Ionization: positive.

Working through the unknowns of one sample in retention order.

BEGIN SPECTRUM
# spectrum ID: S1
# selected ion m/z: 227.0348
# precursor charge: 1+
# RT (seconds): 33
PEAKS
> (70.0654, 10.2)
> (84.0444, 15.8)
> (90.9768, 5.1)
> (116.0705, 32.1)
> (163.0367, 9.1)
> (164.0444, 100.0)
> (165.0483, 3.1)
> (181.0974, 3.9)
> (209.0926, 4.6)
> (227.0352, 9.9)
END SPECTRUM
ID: Fragments with one fitting formula: 84.0444 C4H6NO+, 70.0654 C4H8N+. Often a marker: 84.0444 (glutamate or glutamine fragment); isomers are possible.

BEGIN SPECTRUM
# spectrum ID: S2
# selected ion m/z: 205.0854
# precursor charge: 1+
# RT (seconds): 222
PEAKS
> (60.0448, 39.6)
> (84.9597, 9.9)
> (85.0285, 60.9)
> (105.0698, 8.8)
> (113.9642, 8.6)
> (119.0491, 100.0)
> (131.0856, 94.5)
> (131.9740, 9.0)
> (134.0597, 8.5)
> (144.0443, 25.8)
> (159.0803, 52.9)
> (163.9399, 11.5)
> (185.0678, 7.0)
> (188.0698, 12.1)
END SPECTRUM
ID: Mass differences fit CH2O2 to 159.0803, C2H2O3 to 131.0856. Fragments with one fitting formula: 131.0856 C10H11+, 105.0698 C8H9+, 85.0285 C4H5O2+, 60.0448 C2H6NO+.

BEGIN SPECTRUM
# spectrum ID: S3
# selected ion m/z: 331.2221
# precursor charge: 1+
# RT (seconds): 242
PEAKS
> (84.0445, 5.7) = C4H6NO+
> (90.0552, 3.1)
> (105.0339, 4.6) = C7H5O+
> (114.0549, 3.8)
> (130.0495, 24.1) = C5H8NO3+
> (142.0499, 38.7) = C6H8NO3+
> (149.0596, 55.5) = C9H9O2+
> (156.0653, 4.8) = C7H10NO3+
> (184.0606, 100.0)
> (202.0707, 13.7) = C8H12NO5+
> (292.1026, 3.5)
> (331.2219, 29.7) = C16H31N2O5+ precursor
END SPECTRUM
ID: C16H31N2O5+; most likely C16H30N2O5 as [M+H]+. No structure assigned. Likely class: Carboxylic acids and derivatives. This scan alone may not settle the call. Estimated probability 0.87.

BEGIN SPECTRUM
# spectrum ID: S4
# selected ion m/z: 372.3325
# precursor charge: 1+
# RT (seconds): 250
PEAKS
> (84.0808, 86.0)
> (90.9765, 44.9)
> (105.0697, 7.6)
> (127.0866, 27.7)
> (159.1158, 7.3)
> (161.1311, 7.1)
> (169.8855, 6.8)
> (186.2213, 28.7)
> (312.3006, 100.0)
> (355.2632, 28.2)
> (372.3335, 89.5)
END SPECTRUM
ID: Fragments with one fitting formula: 127.0866 C6H11N2O+, 105.0697 C8H9+, 84.0808 C5H10N+. Often a marker: 84.0808 (lysine or pipecolate immonium); isomers are possible.

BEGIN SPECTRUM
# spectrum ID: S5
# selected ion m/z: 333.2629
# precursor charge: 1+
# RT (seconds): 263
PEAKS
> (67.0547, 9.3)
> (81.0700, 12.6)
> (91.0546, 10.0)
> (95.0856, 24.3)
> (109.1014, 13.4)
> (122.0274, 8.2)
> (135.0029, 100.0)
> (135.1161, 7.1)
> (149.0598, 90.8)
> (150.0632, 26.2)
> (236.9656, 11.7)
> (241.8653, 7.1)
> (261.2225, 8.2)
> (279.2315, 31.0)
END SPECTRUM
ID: C18H37O5+; most likely C18H36O5 as [M+H]+. No structure assigned.

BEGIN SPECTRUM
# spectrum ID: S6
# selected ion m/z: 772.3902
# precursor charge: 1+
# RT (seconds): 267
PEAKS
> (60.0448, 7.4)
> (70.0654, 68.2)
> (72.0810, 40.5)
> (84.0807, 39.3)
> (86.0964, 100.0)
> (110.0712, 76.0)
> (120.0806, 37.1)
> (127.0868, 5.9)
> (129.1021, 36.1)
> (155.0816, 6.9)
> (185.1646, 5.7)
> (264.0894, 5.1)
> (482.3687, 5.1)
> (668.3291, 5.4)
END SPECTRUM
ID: Fragments with one fitting formula: 155.0816 C7H11N2O2+, 129.1021 C6H13N2O+, 127.0868 C6H11N2O+, 120.0806 C8H10N+, 110.0712 C5H8N3+, 86.0964 C5H12N+, 84.0807 C5H10N+, 72.0810 C4H10N+, 70.0654 C4H8N+, 60.0448 C2H6NO+. Often a marker: 120.0806 (phenylalanine immonium), 110.0712 (histidine immonium), 86.0964 (leucine or isoleucine immonium); isomers are possible.

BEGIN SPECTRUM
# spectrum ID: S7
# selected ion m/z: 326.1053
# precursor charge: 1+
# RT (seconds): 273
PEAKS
> (81.0802, 4.6)
> (201.1151, 7.4) = C13H15NO+•
> (203.1302, 8.1) = C13H17NO+•
> (214.0858, 4.8) = C13H12NO2+
> (226.9152, 6.0)
> (229.1092, 44.0) = C14H15NO2+•
> (232.0973, 8.3) = C13H14NO3+
> (247.1213, 6.1)
> (274.2609, 5.0)
> (279.9200, 6.0)
> (280.0993, 8.3) = C14H18NO3S+
> (298.9353, 20.1)
> (308.0940, 28.8) = C15H18NO4S+
> (326.1049, 100.0) = C15H20NO5S+ precursor
END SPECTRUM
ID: C15H20NO5S+; most likely C15H19NO5S as [M+H]+. No structure assigned. Estimated probability 0.89.

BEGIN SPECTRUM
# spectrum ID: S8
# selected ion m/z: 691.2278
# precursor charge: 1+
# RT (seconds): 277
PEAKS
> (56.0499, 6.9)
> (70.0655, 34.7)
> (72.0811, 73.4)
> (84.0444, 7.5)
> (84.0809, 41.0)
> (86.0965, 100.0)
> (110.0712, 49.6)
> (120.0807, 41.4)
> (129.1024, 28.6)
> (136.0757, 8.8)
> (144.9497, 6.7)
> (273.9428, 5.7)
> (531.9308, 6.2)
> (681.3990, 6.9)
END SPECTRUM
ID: Fragments with one fitting formula: 136.0757 C8H10NO+, 129.1024 C6H13N2O+, 120.0807 C8H10N+, 110.0712 C5H8N3+, 86.0965 C5H12N+, 84.0809 C5H10N+, 84.0444 C4H6NO+, 72.0811 C4H10N+, 70.0655 C4H8N+, 56.0499 C3H6N+. Often a marker: 120.0807 (phenylalanine immonium), 110.0712 (histidine immonium), 86.0965 (leucine or isoleucine immonium); isomers are possible.

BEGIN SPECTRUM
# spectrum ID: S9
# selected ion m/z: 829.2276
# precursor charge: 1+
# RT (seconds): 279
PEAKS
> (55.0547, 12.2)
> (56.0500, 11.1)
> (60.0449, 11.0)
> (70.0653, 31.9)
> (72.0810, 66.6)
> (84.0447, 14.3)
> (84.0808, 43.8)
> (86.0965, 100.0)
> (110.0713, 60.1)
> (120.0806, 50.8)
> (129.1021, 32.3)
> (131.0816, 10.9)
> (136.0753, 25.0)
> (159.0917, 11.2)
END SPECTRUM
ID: Fragments with one fitting formula: 159.0917 C10H11N2+, 136.0753 C8H10NO+, 131.0816 C5H11N2O2+, 129.1021 C6H13N2O+, 120.0806 C8H10N+, 110.0713 C5H8N3+, 86.0965 C5H12N+, 84.0808 C5H10N+, 84.0447 C4H6NO+, 72.0810 C4H10N+, 70.0653 C4H8N+, 60.0449 C2H6NO+, 56.0500 C3H6N+, 55.0547 C4H7+. Often a marker: 136.0753 (tyrosine immonium), 120.0806 (phenylalanine immonium), 110.0713 (histidine immonium); isomers are possible.

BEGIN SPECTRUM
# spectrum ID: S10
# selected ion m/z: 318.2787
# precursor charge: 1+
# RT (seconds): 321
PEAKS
> (57.0704, 2.2)
> (71.0495, 9.6) = C4H7O+
> (71.0859, 2.9)
> (81.0701, 5.5) = C6H9+
> (91.0544, 7.8) = C7H7+
> (95.0856, 6.7) = C7H11+
> (109.1013, 5.3) = C8H13+
> (113.0598, 5.2)
> (123.1169, 2.2)
> (136.1123, 11.1) = C9H14N+
> (183.1745, 100.0) = C12H23O+
> (184.1779, 8.7)
> (318.2784, 24.7) = C21H36NO+ precursor
END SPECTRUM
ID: C21H36NO+; most likely C21H36NO as [M]+. No structure assigned. Likely class: Benzene and substituted derivatives. Estimated probability 0.89.
Structure candidates for C21H36NO [M]+, most likely first: 22% CCCCCCCCC(=O)CCC[N+](C)(C)Cc1ccccc1 (in silico) | 78% something else

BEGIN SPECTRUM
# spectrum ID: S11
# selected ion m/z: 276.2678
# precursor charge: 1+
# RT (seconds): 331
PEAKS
> (58.0656, 13.6) = C3H8N+
> (58.9608, 1.1)
> (91.0542, 47.9) = C7H7+
> (92.0575, 1.3)
> (99.9868, 5.8)
> (117.9975, 6.1)
> (184.2058, 23.7) = C12H26N+
> (185.2092, 1.2)
> (206.9782, 1.8)
> (211.9830, 3.1)
> (212.9472, 1.5)
> (229.9942, 4.5)
> (230.9566, 3.9)
> (276.2680, 100.0) = C19H34N+ precursor
END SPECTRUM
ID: [M]+ of C19H34N; a weak lead is Benzyl-dimethyl-decylammonium, CCCCCCCCCC[N+](C)(C)Cc1ccccc1 or something close to it. This scan alone may not settle the call. Estimated probability 0.56.
Structure candidates for C19H34N [M]+, most likely first: 56% Benzyl-dimethyl-decylammonium, CCCCCCCCCC[N+](C)(C)Cc1ccccc1 | 44% something else

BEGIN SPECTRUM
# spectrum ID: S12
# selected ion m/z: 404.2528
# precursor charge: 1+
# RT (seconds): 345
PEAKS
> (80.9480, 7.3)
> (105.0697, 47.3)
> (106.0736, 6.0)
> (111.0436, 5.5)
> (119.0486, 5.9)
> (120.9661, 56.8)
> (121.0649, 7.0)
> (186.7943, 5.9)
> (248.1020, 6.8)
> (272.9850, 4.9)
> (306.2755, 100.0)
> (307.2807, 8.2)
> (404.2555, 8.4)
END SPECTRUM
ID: The ion is C18H40NNaO5P+.

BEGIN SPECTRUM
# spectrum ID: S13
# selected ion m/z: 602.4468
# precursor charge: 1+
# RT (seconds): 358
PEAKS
> (57.0703, 11.2) = C4H9+
> (71.0859, 31.2) = C5H11+
> (73.0649, 7.6) = C4H9O+
> (85.1013, 18.1) = C6H13+
> (87.0440, 5.8) = C4H7O2+
> (89.0597, 100.0) = C4H9O2+
> (117.0909, 6.5) = C6H13O2+
> (133.0860, 47.4) = C6H13O3+
> (155.0101, 4.8)
> (171.1742, 4.5) = C11H23O+
> (177.1119, 13.2) = C8H17O4+
> (215.2007, 5.8) = C13H27O2+
> (262.9229, 4.6)
> (447.3475, 5.3)
END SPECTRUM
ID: [M+NH4]+ of C29H60O11; best candidate, uncertain: CCCCCCCCCOCCOCCOCCOCCOCCOCCOCCOCCOCCOCCO. Likely class: Organooxygen compounds. Estimated probability 0.60.
Structure candidates for C29H60O11 [M+NH4]+, most likely first: 60% CCCCCCCCCOCCOCCOCCOCCOCCOCCOCCOCCOCCOCCO | 40% something else

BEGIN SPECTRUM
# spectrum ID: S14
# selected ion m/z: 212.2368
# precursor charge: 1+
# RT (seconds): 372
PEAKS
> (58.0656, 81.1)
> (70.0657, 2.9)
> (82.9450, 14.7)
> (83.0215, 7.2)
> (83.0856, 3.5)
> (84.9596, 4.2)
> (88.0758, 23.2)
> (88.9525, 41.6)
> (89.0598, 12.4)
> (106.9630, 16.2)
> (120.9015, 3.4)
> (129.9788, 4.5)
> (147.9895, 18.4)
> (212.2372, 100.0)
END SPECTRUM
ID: Tentative composition C14H30N+.

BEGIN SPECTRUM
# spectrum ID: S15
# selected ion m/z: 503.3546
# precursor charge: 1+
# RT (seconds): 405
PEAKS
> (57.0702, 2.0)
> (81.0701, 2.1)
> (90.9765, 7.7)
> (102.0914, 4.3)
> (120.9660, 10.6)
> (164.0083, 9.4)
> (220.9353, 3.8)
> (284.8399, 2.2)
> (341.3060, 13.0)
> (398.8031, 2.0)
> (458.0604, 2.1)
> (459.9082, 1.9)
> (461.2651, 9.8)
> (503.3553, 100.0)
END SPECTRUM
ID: Tentative composition C25H52NaO8+. Another ion of the same compound would help confirm this.

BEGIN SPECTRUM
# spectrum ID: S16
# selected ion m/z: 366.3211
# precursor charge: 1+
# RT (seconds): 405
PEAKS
> (57.0703, 26.1) = C4H9+
> (71.0857, 21.2) = C5H11+
> (73.0650, 3.6)
> (85.1012, 20.0) = C6H13+
> (89.0597, 100.0)
> (90.9766, 4.3)
> (97.1011, 3.6)
> (107.0702, 8.5) = C4H11O3+
> (133.0859, 36.3)
> (151.0965, 5.6) = C6H15O4+
> (177.1120, 9.4)
> (195.1226, 36.6) = C8H19O5+
> (349.2949, 32.2) = C19H41O5+
> (350.2969, 3.9)
END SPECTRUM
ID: [M+NH4]+ of C19H40O5; a weak lead is 2-[2-[2-(2-undecoxyethoxy)ethoxy]ethoxy]ethanol, CCCCCCCCCCCOCCOCCOCCOCCO or something close to it. Likely class: Organooxygen compounds. Estimated probability 0.52.
Structure candidates for C19H40O5 [M+NH4]+, most likely first: 47% 2-[2-[2-(2-undecoxyethoxy)ethoxy]ethoxy]ethanol, CCCCCCCCCCCOCCOCCOCCOCCO | 4% 2-[2-[2-[2-(9-methyldecoxy)ethoxy]ethoxy]ethoxy]ethanol, CC(C)CCCCCCCCOCCOCCOCCOCCO | 49% something else

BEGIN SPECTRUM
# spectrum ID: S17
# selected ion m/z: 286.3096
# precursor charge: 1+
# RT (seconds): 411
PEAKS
> (57.0703, 12.2) = C4H9+
> (58.0656, 31.4) = C3H8N+
> (71.0857, 6.7) = C5H11+
> (82.9452, 11.6)
> (85.1012, 6.2) = C6H13+
> (95.0854, 6.7) = C7H11+
> (184.1714, 5.4)
> (209.7546, 6.6)
> (216.1377, 8.1)
> (240.9088, 7.4)
> (286.3102, 100.0) = C18H40NO+ precursor
END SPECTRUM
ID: C18H40NO+; most likely C18H39NO as [M+H]+. No structure assigned. This scan alone may not settle the call. Estimated probability 0.75.

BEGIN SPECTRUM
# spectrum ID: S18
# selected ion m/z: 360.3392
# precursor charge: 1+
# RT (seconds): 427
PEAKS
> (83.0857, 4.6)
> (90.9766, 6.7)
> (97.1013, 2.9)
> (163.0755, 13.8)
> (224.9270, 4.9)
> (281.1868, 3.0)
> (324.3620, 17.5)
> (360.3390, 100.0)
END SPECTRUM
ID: Mass differences fit HCl to 324.3620. Fragments with one fitting formula: 97.1013 C7H13+, 83.0857 C6H11+.

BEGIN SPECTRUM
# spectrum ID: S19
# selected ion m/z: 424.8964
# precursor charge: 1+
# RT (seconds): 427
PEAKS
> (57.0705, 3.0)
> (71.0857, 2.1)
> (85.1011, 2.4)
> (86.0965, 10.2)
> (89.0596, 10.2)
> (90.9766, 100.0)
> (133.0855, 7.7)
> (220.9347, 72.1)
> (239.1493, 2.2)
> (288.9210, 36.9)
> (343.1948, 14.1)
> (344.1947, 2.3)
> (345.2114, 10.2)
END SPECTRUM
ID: Fragments with one fitting formula: 133.0855 C6H13O3+, 89.0596 C4H9O2+, 86.0965 C5H12N+.

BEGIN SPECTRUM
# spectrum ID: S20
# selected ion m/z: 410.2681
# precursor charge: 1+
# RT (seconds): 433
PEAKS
> (57.0704, 16.3) = C4H9+
> (71.0858, 11.5) = C5H11+
> (81.0702, 6.9) = C6H9+
> (83.0857, 6.5) = C6H11+
> (85.1012, 9.4) = C6H13+
> (90.9768, 8.3)
> (95.0854, 11.2) = C7H11+
> (97.1015, 3.6)
> (98.9840, 13.8) = H4O4P+
> (109.1013, 6.4) = C8H13+
> (123.1174, 3.5)
> (155.0104, 100.0) = C3H8O5P+
> (239.2370, 9.8) = C16H31O+
> (393.2420, 11.9)
END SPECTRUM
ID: Likely CPA(16:0/0:0), CCCCCCCCCCCCCCCC(=O)OCC1COP(=O)(O)O1 or a close isomer (C19H37O6P, [M+NH4]+). Likely class: Glycerophospholipids. Estimated probability 0.70.
Structure candidates for C19H37O6P [M+NH4]+, most likely first: 70% CPA(16:0/0:0), CCCCCCCCCCCCCCCC(=O)OCC1COP(=O)(O)O1 | 30% something else

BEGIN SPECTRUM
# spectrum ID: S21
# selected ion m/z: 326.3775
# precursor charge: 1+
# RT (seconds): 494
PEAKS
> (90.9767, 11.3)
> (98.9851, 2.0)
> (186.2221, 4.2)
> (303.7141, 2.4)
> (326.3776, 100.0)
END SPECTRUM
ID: The ion is C22H48N+.
